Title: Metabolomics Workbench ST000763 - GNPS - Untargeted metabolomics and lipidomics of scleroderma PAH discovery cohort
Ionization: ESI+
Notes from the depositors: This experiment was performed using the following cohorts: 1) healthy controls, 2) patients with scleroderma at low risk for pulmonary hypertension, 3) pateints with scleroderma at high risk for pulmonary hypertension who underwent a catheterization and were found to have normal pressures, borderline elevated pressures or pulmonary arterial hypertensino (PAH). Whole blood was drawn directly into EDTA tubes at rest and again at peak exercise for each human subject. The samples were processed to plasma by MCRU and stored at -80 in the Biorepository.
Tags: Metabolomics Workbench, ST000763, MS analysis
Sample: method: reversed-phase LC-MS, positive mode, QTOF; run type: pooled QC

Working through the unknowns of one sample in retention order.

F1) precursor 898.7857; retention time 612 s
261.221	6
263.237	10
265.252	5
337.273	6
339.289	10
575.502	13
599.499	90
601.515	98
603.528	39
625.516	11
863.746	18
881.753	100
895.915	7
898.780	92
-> Ion formula C57H104NO6+; adduct and structure open.

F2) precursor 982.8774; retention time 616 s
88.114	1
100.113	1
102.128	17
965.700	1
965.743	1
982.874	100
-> Ion formula probably C63H116NO6+.

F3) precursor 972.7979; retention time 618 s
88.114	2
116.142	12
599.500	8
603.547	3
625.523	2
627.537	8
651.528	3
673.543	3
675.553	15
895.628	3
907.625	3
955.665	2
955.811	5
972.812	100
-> Ion formula probably C63H106NO6+.
Assigned peaks: 972.812 C63H106NO6+ (precursor); 675.553 C42H75O6+; 673.543 C42H73O6+; 651.528 C42H69NO4+•; 627.537 C41H71O4+; 603.547 C43H71O+; 599.500 C39H67O4+

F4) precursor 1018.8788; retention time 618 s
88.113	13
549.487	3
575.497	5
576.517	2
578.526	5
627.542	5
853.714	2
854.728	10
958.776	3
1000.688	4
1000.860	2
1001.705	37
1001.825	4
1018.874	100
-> Ion formula probably C66H116NO6+. This scan alone may not settle the call.

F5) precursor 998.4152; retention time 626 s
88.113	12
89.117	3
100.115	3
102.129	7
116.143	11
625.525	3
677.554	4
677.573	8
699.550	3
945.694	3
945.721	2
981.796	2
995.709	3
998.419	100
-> Small ions: 116.143 C7H18N+, 102.129 C6H16N+, 88.113 C5H14N+. Formula: undetermined. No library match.

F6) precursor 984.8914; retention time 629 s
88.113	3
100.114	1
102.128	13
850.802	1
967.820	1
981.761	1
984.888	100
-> Small ions: 102.128 C6H16N+, 88.113 C5H14N+. Formula: undetermined. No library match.

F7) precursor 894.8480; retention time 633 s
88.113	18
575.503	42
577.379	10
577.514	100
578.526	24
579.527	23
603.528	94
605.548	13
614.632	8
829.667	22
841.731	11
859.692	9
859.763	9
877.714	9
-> Ion formula C56H112NO6+; adduct and structure open.

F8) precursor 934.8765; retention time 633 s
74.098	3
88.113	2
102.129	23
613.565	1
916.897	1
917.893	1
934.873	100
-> Ion formula probably C59H114NO6+. The selected precursor is its M+2 isotope peak.

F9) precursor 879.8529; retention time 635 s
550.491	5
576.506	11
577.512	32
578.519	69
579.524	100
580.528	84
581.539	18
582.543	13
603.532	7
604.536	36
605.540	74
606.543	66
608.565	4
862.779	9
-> Ion formula probably C56H112NO5+. The selected precursor is its M+1 isotope peak.

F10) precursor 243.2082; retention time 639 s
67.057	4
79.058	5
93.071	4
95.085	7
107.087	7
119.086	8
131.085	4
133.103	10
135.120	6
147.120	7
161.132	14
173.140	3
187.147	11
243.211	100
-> Ion formula probably C18H27+. This scan alone may not settle the call.

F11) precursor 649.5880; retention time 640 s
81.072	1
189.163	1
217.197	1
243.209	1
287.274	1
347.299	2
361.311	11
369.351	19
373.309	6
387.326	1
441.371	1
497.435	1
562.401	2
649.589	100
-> Tentatively the lipid CE 18:2 (C45H76O2, [M+H]+).
Assigned peaks: 649.589 C45H77O2+ (precursor); 497.435 C34H57O2+; 441.371 C30H49O2+; 387.326 C26H43O2+; 373.309 C25H41O2+; 369.351 C27H45+; 361.311 C24H41O2+; 287.274 C21H35+; 243.209 C18H27+; 189.163 C14H21+

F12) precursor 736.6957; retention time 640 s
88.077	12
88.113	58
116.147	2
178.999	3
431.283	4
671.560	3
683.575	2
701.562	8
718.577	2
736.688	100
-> Small ions: 88.113 C5H14N+, 88.077 C4H10NO+. Tentative formulas, best first: C50H90NO2+, score 0.35. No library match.

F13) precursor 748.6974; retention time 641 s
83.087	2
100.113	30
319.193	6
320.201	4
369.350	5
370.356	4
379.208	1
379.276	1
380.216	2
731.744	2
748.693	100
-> Ion formula probably C51H90NO2+.
Assigned peaks: 748.693 C51H90NO2+ (precursor); 369.350 C27H45+; 83.087 C6H11+

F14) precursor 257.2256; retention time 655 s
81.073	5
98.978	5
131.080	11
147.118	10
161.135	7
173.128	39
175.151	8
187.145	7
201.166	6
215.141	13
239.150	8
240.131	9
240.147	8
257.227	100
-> Ion formula C19H29+; adduct and structure open. This scan alone may not settle the call.

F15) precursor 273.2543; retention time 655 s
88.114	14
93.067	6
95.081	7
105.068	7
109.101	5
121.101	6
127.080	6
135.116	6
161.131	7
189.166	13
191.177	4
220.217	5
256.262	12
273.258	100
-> Small ions: 109.101 C8H13+. Formula: undetermined. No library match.
